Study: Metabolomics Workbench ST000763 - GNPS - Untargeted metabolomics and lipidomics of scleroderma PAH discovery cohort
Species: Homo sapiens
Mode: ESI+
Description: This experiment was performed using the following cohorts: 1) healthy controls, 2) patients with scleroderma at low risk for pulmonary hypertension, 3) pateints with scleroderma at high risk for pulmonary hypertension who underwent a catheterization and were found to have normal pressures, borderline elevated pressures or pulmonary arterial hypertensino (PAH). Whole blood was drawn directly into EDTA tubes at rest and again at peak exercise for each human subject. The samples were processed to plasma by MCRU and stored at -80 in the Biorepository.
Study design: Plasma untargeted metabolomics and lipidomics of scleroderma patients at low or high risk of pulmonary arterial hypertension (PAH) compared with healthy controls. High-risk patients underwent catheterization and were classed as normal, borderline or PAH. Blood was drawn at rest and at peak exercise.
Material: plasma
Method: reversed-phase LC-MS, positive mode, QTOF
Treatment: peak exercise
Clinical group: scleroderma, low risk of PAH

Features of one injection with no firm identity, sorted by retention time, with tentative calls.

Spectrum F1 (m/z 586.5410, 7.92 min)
DOMINANT, above 70% of base peak: [551.502 [C35H67O4+ (loss of H2O + NH3)]]
MINOR, 10-30%: [313.273 [C19H37O3+]]
TRACE, below 10%: [420.322 569.436]
-> Best ion formula, uncertain: C35H72NO5+.

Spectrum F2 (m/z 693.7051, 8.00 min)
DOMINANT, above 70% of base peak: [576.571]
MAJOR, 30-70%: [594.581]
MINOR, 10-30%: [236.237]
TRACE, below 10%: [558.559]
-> Likely inorganic or metal-containing ion. Estimated probability 0.65.

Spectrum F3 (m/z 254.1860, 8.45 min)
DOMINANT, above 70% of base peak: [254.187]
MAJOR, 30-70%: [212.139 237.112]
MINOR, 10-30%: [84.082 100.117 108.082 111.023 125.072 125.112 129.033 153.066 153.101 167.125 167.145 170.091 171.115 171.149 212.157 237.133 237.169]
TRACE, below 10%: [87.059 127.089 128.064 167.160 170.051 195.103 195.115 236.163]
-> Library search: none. No formula scored well. Losses from the precursor: C3H6 to 212.139. Fragments with one fitting formula: 125.072 C6H9N2O+.

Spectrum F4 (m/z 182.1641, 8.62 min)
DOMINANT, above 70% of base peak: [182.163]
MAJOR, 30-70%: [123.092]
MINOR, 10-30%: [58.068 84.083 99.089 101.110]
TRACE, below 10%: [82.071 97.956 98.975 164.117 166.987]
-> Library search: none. No formula scored well. Losses from the precursor: C3H9N to 123.092. Fragments with one fitting formula: 123.092 C7H11N2+.

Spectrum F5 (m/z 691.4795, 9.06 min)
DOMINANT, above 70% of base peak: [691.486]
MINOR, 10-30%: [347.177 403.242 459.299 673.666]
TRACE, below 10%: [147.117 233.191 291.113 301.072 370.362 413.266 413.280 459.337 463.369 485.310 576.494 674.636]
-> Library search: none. Tentative formulas, best first: C39H68N2O6P+ (score 0.08, explains 81%).

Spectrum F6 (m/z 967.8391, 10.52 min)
DOMINANT, above 70% of base peak: [967.842 [C61H111N2O6+ precursor]]
MAJOR, 30-70%: [882.765 [C57H102O6+•]]
MINOR, 10-30%: [950.817 [C61H108NO6+ (loss of NH3)]]
TRACE, below 10%: [59.063 576.519 599.497 600.515 667.555 672.593 866.802 881.746 [C56H99NO6+•] 882.706 923.754 932.833 950.878]
-> Best ion formula, uncertain: C61H111N2O6+. Another ion of the same compound would help confirm this. Estimated probability 0.57.

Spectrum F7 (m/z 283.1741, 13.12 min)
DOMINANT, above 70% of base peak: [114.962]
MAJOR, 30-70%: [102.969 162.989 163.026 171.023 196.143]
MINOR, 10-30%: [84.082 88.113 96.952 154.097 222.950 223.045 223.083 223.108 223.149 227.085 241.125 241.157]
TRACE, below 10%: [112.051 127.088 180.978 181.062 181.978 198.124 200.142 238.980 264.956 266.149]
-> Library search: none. No formula scored well. Fragments with one fitting formula: 127.088 C6H11N2O+, 84.082 C5H10N+.

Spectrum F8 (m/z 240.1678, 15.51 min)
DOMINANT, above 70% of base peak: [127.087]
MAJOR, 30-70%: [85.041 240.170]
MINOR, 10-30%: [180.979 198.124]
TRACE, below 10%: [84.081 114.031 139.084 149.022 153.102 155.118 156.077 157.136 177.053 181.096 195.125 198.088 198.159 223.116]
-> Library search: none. No formula scored well. Fragments with one fitting formula: 84.081 C5H10N+.

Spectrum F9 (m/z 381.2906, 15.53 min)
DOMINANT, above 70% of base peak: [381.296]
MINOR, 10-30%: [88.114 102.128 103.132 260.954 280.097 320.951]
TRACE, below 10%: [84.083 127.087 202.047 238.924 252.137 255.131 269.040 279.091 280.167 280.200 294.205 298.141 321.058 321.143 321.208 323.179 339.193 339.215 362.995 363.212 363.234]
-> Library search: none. No formula scored well. Fragments with one fitting formula: 102.128 C6H16N+.

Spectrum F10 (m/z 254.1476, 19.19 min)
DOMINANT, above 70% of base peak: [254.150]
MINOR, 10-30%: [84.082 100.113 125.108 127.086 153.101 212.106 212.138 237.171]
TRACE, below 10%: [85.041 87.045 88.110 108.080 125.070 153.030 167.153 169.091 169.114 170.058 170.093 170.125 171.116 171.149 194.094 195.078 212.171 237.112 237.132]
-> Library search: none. No formula scored well. Losses from the precursor: C2H2O to 212.138. Fragments with one fitting formula: 125.108 C7H13N2+, 100.113 C6H14N+, 87.045 C4H7O2+.
